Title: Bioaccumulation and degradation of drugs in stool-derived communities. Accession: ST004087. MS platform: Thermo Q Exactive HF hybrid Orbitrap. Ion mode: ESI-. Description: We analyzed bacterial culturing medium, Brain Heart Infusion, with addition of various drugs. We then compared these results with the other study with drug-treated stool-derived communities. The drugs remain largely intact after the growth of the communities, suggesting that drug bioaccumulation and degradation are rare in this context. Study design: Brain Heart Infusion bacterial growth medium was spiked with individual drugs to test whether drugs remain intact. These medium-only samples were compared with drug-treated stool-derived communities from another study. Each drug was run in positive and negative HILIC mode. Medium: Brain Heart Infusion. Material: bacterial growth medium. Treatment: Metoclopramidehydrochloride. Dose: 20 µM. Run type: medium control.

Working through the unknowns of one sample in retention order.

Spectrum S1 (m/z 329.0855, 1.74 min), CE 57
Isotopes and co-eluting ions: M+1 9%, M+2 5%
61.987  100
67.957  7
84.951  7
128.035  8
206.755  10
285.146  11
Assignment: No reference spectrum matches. Ranked ion formulas (unconfirmed): C8H18N4O8P- (score 0.23, explains 52%); C13H12F3N4O3- (score 0.13, explains 52%).

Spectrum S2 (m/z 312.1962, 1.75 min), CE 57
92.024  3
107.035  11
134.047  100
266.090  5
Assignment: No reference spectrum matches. Ranked ion formulas (unconfirmed): C12H30N3O4S- (score 0.30, explains 89%).

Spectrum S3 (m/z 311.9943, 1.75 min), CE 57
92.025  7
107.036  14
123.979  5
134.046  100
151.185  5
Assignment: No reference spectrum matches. Ranked ion formulas (unconfirmed): C10H8N3O5P2- (score 0.15, explains 89%). The spectrum may be mixed.

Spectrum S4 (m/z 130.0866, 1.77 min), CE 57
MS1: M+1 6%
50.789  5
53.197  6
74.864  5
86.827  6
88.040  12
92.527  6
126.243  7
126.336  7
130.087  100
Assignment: Tentative composition C6H12NO2-. A better scan would help confirm this.

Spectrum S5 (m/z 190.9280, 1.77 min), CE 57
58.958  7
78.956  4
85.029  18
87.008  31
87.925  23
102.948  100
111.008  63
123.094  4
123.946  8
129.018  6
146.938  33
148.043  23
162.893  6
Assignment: Likely inorganic or metal-containing ion. The spectrum may be mixed.

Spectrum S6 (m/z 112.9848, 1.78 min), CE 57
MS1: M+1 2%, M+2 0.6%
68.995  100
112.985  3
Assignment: [M-H]- of C2HF3O2, probably Trifluoroacetic acid, O=C(O)C(F)(F)F. A better scan would help confirm this.
Structure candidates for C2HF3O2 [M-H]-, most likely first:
Trifluoroacetic acid, O=C(O)C(F)(F)F 0.77
something else 0.23

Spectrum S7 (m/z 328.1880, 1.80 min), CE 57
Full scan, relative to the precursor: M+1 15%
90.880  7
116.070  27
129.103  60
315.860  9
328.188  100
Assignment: Main product ions: 129.103 C6H13N2O-, 116.070 C5H10NO2-. Tentative composition C15H26N3O5-.

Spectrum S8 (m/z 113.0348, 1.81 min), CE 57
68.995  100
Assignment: Ion formula C4H5N2O2-; adduct and structure open. Possibly formed in the source. Much of the strong signal is not assigned to this ion. The spectrum may be mixed.
